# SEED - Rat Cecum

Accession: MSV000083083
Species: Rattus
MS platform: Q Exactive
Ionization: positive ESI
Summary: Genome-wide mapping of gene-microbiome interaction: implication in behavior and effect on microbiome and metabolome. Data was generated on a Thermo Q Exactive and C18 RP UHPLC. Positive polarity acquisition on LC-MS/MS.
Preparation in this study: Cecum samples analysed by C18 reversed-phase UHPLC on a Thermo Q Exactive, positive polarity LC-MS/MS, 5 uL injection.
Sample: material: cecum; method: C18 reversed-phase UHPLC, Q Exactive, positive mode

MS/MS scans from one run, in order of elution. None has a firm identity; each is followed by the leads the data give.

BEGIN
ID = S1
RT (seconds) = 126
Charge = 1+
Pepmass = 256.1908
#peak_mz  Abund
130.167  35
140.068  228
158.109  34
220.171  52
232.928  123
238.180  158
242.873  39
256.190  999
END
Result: The ion is C14H26NO3+. This scan alone may not settle the call.

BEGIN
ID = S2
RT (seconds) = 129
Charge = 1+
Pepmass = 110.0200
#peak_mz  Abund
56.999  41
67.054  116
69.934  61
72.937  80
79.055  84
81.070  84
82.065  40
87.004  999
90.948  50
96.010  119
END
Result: Probably not a sample metabolite as such: magnesium adduct ion, MgC2H4N3O+. This scan alone may not settle the call. Confidence 0.90.

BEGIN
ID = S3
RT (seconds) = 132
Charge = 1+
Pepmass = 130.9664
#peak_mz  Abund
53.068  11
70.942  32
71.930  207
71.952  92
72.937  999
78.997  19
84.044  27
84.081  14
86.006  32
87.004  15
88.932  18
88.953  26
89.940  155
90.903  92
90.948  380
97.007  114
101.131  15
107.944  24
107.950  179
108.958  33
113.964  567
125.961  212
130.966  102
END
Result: Likely inorganic or metal-containing ion. Confidence 0.80.
